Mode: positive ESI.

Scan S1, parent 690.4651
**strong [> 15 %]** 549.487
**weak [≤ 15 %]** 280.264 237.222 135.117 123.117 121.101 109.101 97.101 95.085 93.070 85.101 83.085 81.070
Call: Composition C32H68NO14+; not identified further. This scan alone may not settle the call. Some main peaks are unassigned, so the spectrum may be mixed. Eluted at 564 s.

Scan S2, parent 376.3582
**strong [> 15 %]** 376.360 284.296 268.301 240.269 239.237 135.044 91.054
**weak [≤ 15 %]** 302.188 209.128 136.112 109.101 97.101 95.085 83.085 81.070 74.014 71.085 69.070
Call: By mass alone: 136.112 C9H14N+, 97.101 C7H13+, 95.085 C7H11+, 91.054 C7H7+, 69.070 C5H9+. Commonly read as 91.054 (benzyl or tropylium), though other structures fit. Tentative formulas, best first: C25H46NO+ (61% of fragment height). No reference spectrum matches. Eluted at 565 s.

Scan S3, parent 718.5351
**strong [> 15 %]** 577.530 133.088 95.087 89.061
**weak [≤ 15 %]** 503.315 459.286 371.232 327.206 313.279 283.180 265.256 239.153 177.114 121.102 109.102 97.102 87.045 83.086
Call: Ion formula probably C35H76NO13+. This scan alone may not settle the call. Eluted at 568 s.

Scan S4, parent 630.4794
**strong [> 15 %]** 415.256 133.086 [C6H13O3+] 89.060 [C4H9O2+]
**weak [≤ 15 %]** 487.589 371.230 327.203 283.175 [C12H27O7+] 239.149 [C10H23O6+] 221.138 195.123 [C8H19O5+] 177.113 [C8H17O4+] 151.096 131.071 87.044 [C4H7O2+] 83.085
Call: Likely formula C31H64O11 ([M+NH4]+, ion C31H68NO11+). Eluted at 568 s.
Structure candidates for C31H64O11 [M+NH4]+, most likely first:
- CCCCCCCCCCCOCCOCCOCCOCCOCCOCCOCCOCCOCCOCCO (35%)
- CCCCCC(CCCCC)OCCOCCOCCOCCOCCOCCOCCOCCOCCOCCO (7%)
- not listed (58%)

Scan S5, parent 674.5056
**strong [> 15 %]** 459.285 133.087 89.060 [C4H9O2+]
**weak [≤ 15 %]** 533.462 415.258 371.230 327.205 [C17H29NO5+•] 283.178 [C15H25NO4+•] 239.151 [C13H21NO3+•] 221.141 195.123 [C8H19O5+] 177.114 [C11H15NO+•] 151.098 141.869 87.044 [C4H7O2+]
Call: Ion formula probably C33H72NO12+. Eluted at 568 s.
Structure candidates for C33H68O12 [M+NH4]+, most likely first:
- CCCCCCCCCCCOCCOCCOCCOCCOCCOCCOCCOCCOCCOCCOCCO (22%)
- not listed (78%)

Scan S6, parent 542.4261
**strong [> 15 %]** 327.203 133.086 [C6H13O3+] 89.060 [C4H9O2+]
**weak [≤ 15 %]** 542.418 387.191 327.242 283.176 [C12H27O7+] 270.885 251.721 246.251 239.150 [C13H21NO3+•] 195.123 [C8H19O5+] 177.112 [C8H17O4+] 160.109 151.097 [C6H15O4+] 111.117 [C8H15+] 97.102 [C7H13+] 83.086
Call: Likely formula C27H56O9 ([M+NH4]+, ion C27H60NO9+). Eluted at 570 s.
Structure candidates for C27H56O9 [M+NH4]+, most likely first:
- CCCCCCCCCCCOCCOCCOCCOCCOCCOCCOCCOCCO (14%)
- not listed (86%)

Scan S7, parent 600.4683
**strong [> 15 %]** 415.257 177.112 [C8H17O4+] 133.086 [C6H13O3+] 89.060 [C4H9O2+]
**weak [≤ 15 %]** 486.520 415.303 409.175 403.974 371.229 327.201 283.176 239.149 221.139 207.066 113.005 101.060 [C5H9O2+] 94.092 87.044 [C4H7O2+]
Call: [M+NH4]+ of C30H62O10; probably Polidocanol, CCCCCCCCCCCCOCCOCCOCCOCCOCCOCCOCCOCCOCCO or a near isomer. Class: Organooxygen compounds. Eluted at 570 s.
Structure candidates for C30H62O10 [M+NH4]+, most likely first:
- Polidocanol, CCCCCCCCCCCCOCCOCCOCCOCCOCCOCCOCCOCCOCCO (85%)
- not listed (15%)

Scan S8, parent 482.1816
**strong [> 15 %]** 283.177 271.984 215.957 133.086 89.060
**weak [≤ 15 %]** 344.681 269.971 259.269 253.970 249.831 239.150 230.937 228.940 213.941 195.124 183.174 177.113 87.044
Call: By mass alone: 133.086 C6H13O3+, 89.060 C4H9O2+. Commonly read as 133.086 (polyethylene glycol unit), 89.060 (polyethylene glycol unit), though other structures fit. Formula: undetermined. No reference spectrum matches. Eluted at 571 s.

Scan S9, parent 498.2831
**strong [> 15 %]** 285.243 [C17H33O3+] 283.176 133.086 116.070 [C5H10NO2+] 89.059
**weak [≤ 15 %]** 326.276 239.149 [C10H23O6+] 195.123 [C8H19O5+] 177.113 151.096 [C6H15O4+] 134.081 [C5H12NO3+] 109.101 97.101 [C7H13+] 95.085 [C7H11+] 85.101 83.085 81.069 [C6H9+] 69.070 [C5H9+]
Call: Likely formula C27H41NO6 ([M+Na]+, ion C27H41NNaO6+). This scan alone may not settle the call. Eluted at 573 s.
Structure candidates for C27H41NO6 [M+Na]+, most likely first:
- CC(=O)OC(C)C=CC(=O)NC1CC(C)C(CC=C(C)C=CC2CC3(CCO2)OC3C)OC1C (5%)
- CC(=O)CC1CC2(CO2)CC(C=CC(C)=CCC2OC(C)C(NC(=O)C=CC(C)O)CC2C)O1 (3%)
- CC(=O)OC(C)C=CC(=O)NC1CCC(CC=C(C)C=CC2OC(C)(C)CC3(CO3)C2O)CC1 (3%)
- not listed (89%)

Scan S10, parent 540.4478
**strong [> 15 %]** 327.202 133.086 89.060
**weak [≤ 15 %]** 403.832 311.259 283.177 239.150 195.123 [C8H19O5+] 177.112 159.849 151.097 [C6H15O4+] 111.117 [C8H15+] 107.070 [C4H11O3+] 97.101 [C7H13+] 87.044 [C4H7O2+] 83.085 [C6H11+]
Call: [M+NH4]+ of C28H58O8; a weak lead is CCCCCCCCCCCCCCOCCOCCOCCOCCOCCOCCOCCO or something close to it. Class: Organooxygen compounds. Eluted at 574 s.
Structure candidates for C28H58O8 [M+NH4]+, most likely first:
- CCCCCCCCCCCCCCOCCOCCOCCOCCOCCOCCOCCO (58%)
- not listed (42%)

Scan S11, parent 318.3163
**strong [> 15 %]** 318.316 [C22H40N+ precursor] 226.254 206.191 [C14H24N+ (C8H16 lost)] 91.054 [C7H7+] 58.065 [C3H8N+]
**weak [≤ 15 %]** 226.277 111.890 68.058
Call: [M]+ of C22H40N; probably Benzalkonium, CCCCCCCCCCCCC[N+](C)(C)Cc1ccccc1 or a near isomer. Class: Benzene and substituted derivatives. Eluted at 574 s.
Structure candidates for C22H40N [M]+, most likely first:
- Benzalkonium, CCCCCCCCCCCCC[N+](C)(C)Cc1ccccc1 (78%)
- not listed (22%)

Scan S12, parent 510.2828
**strong [> 15 %]** 297.244 [C19H32NNa+•] 283.176 116.071 [C5H10NO2+] 89.059
**weak [≤ 15 %]** 273.978 217.953 201.965 134.081 [C5H12NO3+] 133.087
Call: Ion formula probably C28H41NNaO6+. This ion alone may not settle the call. Eluted at 575 s.

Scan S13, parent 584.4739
**strong [> 15 %]** 371.228 [C16H35O9+] 311.258 [C19H35O3+] 220.037 197.190 [C13H25O+] 176.091 [C7H14NO4+] 158.081 [C7H12NO3+] 140.070 133.085 [C6H13O3+] 122.060 89.059 [C4H9O2+]
**weak [≤ 15 %]** 530.286 512.276 327.201 [C14H31O8+] 294.076 283.175 276.062 177.112 [C8H17O4+] 109.101 [C8H13+]
Call: Ion formula probably C30H66NO9+. Eluted at 576 s.

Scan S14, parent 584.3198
**strong [> 15 %]** 371.228 311.258 [C19H35O3+] 220.036 [C12H7NNaO2+] 197.189 [C13H25O+] 158.081 [C7H12NO3+] 140.070 [C7H10NO2+] 133.085 122.060 [C7H8NO+] 89.059
**weak [≤ 15 %]** 530.285 512.275 294.075 [C17H12NO4+] 177.112 176.091 [C7H14NO4+] 123.116 95.085 [C7H11+] 87.044 [C4H7O2+] 81.070 [C6H9+]
Call: Likely formula C31H47NO8 ([M+Na]+, ion C31H47NNaO8+). This scan alone may not settle the call. Eluted at 577 s.

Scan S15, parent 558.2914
**strong [> 15 %]** 415.259 237.114 [C16H15NO+•] 209.119 [C15H15N+•] 133.087 89.060 [C4H9O2+]
**weak [≤ 15 %]** 518.740 513.237 457.173 293.178 [C20H23NO+•] 221.140 177.113 90.064 87.044 [C4H7O2+]
Call: Ion formula probably C27H44NO11+. This spectrum alone may not be enough to confirm it. Eluted at 582 s.

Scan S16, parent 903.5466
**strong [> 15 %]** 452.277 434.267 311.258 [C19H35O3+]
**weak [≤ 15 %]** 391.225 311.301 311.216 280.264 [C18H34NO+] 237.222 216.064 155.010
Call: Ion formula probably C42H85N2O14P2+. Class: Glycerophospholipids. Eluted at 582 s.

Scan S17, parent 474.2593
**strong [> 15 %]** 474.259 [C21H42NNaO7P+ precursor] 431.217 [C19H37NaO7P+ (C2H5N lost)] 413.207 [C19H35NaO6P+ (C2H7NO lost)] 311.258 [C19H35O3+ (C2H7NNaO4P lost)] 195.003 [C3H9NaO6P+] 120.966
**weak [≤ 15 %]** 351.950 351.250 [C19H36NaO4+ (C2H6NO3P lost)] 333.242 299.258 [C18H35O3+ (C3H7NNaO4P lost)] 271.982 215.956 176.992 [C3H7NaO5P+] 164.008 [C2H8NNaO4P+] 145.997 [C2H6NNaO3P+] 119.085 81.070 67.054 [C5H7+]
Call: Tentatively the lipid LPE 16:1 (C21H42NO7P, [M+Na]+). Eluted at 582 s.

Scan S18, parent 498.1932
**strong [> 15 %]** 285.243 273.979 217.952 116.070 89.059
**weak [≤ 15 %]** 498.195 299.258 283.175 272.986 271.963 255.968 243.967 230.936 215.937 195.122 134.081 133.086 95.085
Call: Likely metal adduct ion. Eluted at 583 s.

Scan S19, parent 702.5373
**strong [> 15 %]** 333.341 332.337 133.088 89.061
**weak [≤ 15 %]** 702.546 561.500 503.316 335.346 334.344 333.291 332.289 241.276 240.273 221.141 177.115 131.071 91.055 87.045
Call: Ion formula probably C35H76NO12+. This spectrum alone may not be enough to confirm it. Eluted at 584 s.

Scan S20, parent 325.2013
**strong [> 15 %]** 237.113 [C13H17O4+ (C5H12O lost)] 209.118 [C12H17O3+ (C6H12O2 lost)]
**weak [≤ 15 %]** 191.106 [C12H15O2+ (C6H14O3 lost)] 153.055 [C8H9O3+ (C10H20O2 lost)] 114.020 111.044 [C6H7O2+] 83.086 [C6H11+] 83.049 [C5H7O+] 81.070 [C6H9+] 78.107 69.070 [C5H9+] 67.054 [C5H7+]
Call: Likely formula C18H28O5 ([M+H]+, ion C18H29O5+). Eluted at 584 s.

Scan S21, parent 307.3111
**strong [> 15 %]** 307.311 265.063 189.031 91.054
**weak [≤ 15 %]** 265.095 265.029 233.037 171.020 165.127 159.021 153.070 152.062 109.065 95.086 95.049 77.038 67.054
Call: Ion formula probably C20H39N2+. This ion alone may not settle the call. Some main peaks are unassigned, so the spectrum may be mixed. Eluted at 584 s.

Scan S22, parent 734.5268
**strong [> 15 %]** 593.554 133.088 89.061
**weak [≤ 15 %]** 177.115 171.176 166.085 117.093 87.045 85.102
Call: Ion formula probably C35H76NO14+. This scan alone may not settle the call. Eluted at 587 s.

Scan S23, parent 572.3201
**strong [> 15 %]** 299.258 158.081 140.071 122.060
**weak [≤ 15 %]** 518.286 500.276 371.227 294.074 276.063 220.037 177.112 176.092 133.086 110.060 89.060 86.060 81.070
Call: Losses from the precursor: 3 H2O to 518.286. By mass alone: 158.081 C7H12NO3+, 140.071 C7H10NO2+, 133.086 C6H13O3+, 122.060 C7H8NO+, 89.060 C4H9O2+. Tentative formulas, best first: C25H51NO11P+ (100% of fragment height); C30H47NNaO8+ (100% of fragment height); C32H46NO8+ (97% of fragment height). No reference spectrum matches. Eluted at 588 s.

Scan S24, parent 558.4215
**strong [> 15 %]** 133.086 [C6H13O3+] 89.060 [C4H9O2+]
**weak [≤ 15 %]** 541.398 415.256 259.228 221.139 215.201 [C13H27O2+] 177.113 [C8H17O4+] 171.175 117.091 [C6H13O2+] 87.044 [C4H7O2+] 85.101 [C6H13+] 73.065 [C4H9O+]
Call: Tentatively CCCCCCCCCOCCOCCOCCOCCOCCOCCOCCOCCOCCO (C27H56O10, [M+NH4]+). Class: Organooxygen compounds. Eluted at 588 s.
Structure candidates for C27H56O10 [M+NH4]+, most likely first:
- CCCCCCCCCOCCOCCOCCOCCOCCOCCOCCOCCOCCO (70%)
- not listed (30%)

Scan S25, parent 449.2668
**strong [> 15 %]** 449.268 [C22H42O7P+ precursor] 313.275 211.037 [C6H12O6P+] 193.026 [C6H10O5P+] 155.010 [C3H8O5P+] 137.000 [C3H6O4P+] 98.984 [H4O4P+] 95.085 [C7H11+] 81.070 [C6H9+]
**weak [≤ 15 %]** 369.300 [C22H41O4+ (HPO3 lost)] 123.116 109.101 [C8H13+] 89.060 [C4H9O2+] 85.101 [C6H13+] 83.085 [C6H11+] 71.085 [C5H11+] 69.070 [C5H9+] 67.054 [C5H7+]
Call: Ion formula probably C22H42O7P+. This ion alone may not settle the call. Eluted at 588 s.

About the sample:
Organism or sample type: Escherichia coli
Instrument: Orbitrap ID-X
Sample: medium: M20; method: Orbitrap ID-X LC-MS/MS; extract: methanol pellet extraction
Title: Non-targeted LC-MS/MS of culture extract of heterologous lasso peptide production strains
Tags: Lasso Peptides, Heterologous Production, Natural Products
